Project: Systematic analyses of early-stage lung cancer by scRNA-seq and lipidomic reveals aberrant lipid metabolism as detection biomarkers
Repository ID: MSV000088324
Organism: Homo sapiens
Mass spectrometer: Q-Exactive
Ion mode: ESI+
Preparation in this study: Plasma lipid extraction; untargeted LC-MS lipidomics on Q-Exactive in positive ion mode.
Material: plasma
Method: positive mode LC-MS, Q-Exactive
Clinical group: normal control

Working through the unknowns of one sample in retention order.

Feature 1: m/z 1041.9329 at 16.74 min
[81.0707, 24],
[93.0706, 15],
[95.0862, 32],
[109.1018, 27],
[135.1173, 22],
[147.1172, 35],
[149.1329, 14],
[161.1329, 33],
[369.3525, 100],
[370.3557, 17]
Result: Low-mass fragments fit 161.1329 C12H17+, 149.1329 C11H17+, 147.1172 C11H15+, 135.1173 C10H15+, 109.1018 C8H13+, 95.0862 C7H11+, 93.0706 C7H9+, 81.0707 C6H9+.

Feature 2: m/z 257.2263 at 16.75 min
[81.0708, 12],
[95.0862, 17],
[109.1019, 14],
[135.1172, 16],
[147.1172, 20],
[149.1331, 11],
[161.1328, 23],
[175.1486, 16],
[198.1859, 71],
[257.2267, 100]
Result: Ion formula C19H29+; adduct and structure open. Estimated probability 0.97.
Peaks:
257.2267 = C19H29+ (precursor)
175.1486 = C13H19+ (C6H10 lost)
161.1328 = C12H17+ (C7H12 lost)
149.1331 = C11H17+
147.1172 = C11H15+
135.1172 = C10H15+
109.1019 = C8H13+
95.0862 = C7H11+
81.0708 = C6H9+
Chance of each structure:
0.21 CC12C=CCC1C1CC=C3CCCCC3(C)C1CC2 as [M+H]+
0.07 Androstenol, CC12C=CCC1C1CCC3CC(O)CCC3(C)C1CC2 as [M+H-H2O]+
0.06 Androstane-3,17-diol, CC12CCC3C(CCC4CC(O)CCC43C)C1CCC2O as [M+H-2H2O]+
0.04 CC12CCCC=C1CCC1C2CCC2(C)C(O)CCC12 as [M+H-H2O]+
0.62 not listed

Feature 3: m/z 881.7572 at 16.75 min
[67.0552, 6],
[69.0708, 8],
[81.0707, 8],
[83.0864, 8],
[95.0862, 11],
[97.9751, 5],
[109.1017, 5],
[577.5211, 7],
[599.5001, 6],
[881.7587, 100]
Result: C55H102NaO6+; most likely C55H102O6 as [M+Na]+. No structure assigned. Class: Glycerolipids. Estimated probability 0.88.
Peaks:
881.7587 = C55H102NaO6+ (precursor)
599.5001 = C37H68NaO4+
109.1017 = C8H13+
95.0862 = C7H11+
83.0864 = C6H11+
81.0707 = C6H9+
69.0708 = C5H9+
67.0552 = C5H7+

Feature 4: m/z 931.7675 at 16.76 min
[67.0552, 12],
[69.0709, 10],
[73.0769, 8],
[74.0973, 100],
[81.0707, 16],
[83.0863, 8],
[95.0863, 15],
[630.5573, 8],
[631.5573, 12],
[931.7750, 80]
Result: Best ion formula, uncertain: C59H104NaO6+.

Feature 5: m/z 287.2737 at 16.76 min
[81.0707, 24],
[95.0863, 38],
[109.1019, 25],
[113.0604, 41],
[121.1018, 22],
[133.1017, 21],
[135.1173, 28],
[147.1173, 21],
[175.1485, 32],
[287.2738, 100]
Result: Ion formula C21H35+; adduct and structure open. Estimated probability 0.99.
Peaks:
287.2738 = C21H35+ (precursor)
175.1485 = C13H19+
147.1173 = C11H15+
135.1173 = C10H15+
133.1017 = C10H13+
121.1018 = C9H13+
109.1019 = C8H13+
95.0863 = C7H11+
81.0707 = C6H9+

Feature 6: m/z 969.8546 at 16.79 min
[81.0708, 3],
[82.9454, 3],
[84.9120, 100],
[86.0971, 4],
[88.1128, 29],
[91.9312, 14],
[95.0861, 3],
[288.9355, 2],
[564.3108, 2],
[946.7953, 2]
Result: Best ion formula, uncertain: C61H113N2O6+. Another ion of the same compound would help confirm this. Much of the strong signal is not assigned to this ion.

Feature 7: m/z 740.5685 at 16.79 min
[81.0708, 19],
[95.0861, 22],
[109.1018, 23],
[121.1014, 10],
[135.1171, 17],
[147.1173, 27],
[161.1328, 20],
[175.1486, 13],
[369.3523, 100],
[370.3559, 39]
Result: Low-mass fragments fit 147.1173 C11H15+, 135.1171 C10H15+, 121.1014 C9H13+, 109.1018 C8H13+, 95.0861 C7H11+, 81.0708 C6H9+.

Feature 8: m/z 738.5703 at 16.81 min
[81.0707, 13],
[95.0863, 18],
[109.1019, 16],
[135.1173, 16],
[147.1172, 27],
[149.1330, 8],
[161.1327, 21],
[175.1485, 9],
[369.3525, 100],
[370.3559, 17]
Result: Low-mass fragments fit 149.1330 C11H17+, 147.1172 C11H15+, 135.1173 C10H15+, 109.1019 C8H13+, 95.0863 C7H11+, 81.0707 C6H9+. Candidate ion formulas, none certain: C46H76NO6+, score 0.30.

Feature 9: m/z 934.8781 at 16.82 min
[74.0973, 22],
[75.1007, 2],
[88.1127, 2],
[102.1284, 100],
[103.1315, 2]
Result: Low-mass fragments fit 102.1284 C6H16N+, 74.0973 C4H12N+.

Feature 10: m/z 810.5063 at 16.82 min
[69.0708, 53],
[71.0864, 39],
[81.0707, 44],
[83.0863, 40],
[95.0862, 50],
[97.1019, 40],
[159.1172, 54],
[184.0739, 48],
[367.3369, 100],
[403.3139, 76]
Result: Low-mass fragments fit 159.1172 C12H15+, 97.1019 C7H13+, 95.0862 C7H11+, 83.0863 C6H11+, 81.0707 C6H9+, 71.0864 C5H11+, 69.0708 C5H9+.

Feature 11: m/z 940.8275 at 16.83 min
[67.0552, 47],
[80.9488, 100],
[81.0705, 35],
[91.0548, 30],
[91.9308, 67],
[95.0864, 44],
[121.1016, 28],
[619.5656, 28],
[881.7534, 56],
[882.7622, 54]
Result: Best ion formula, uncertain: C60H110NO6+. A better scan would help confirm this. Estimated probability 0.71.
Peaks:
882.7622 = C56H100NO6+ (C4H10 lost)
619.5656 = C40H75O4+
121.1016 = C9H13+
95.0864 = C7H11+
91.0548 = C7H7+
81.0705 = C6H9+
67.0552 = C5H7+

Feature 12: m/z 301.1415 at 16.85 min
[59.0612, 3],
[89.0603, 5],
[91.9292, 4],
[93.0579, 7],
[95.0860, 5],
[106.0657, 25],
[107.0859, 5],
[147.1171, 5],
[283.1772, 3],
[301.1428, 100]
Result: Best ion formula, uncertain: C16H22NaO4+. A better scan would help confirm this.

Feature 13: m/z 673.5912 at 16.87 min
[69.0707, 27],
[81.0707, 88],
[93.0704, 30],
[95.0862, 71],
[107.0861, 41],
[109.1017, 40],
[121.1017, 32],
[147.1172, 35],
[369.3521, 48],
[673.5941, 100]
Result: Likely the lipid CE 20:4 (C47H76O2, [M+H]+). Estimated probability 0.83.
Peaks:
673.5941 = C47H77O2+ (precursor)
369.3521 = C27H45+
147.1172 = C11H15+
121.1017 = C9H13+
109.1017 = C8H13+
107.0861 = C8H11+
95.0862 = C7H11+
93.0704 = C7H9+
81.0707 = C6H9+
69.0707 = C5H9+

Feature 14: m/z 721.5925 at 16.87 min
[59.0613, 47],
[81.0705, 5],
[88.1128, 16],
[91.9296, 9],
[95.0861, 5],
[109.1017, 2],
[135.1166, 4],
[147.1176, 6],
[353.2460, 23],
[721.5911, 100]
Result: Best ion formula, uncertain: C49H78NaO2+.

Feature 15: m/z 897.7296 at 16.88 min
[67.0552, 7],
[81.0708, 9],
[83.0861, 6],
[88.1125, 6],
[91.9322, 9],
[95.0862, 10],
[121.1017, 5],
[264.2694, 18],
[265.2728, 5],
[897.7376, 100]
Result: Ion formula C55H102KO6+; adduct and structure open. Another ion of the same compound would help confirm this. Estimated probability 0.92.
Peaks:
897.7376 = C55H102KO6+ (precursor)
121.1017 = C9H13+
95.0862 = C7H11+
83.0861 = C6H11+
81.0708 = C6H9+
67.0552 = C5H7+
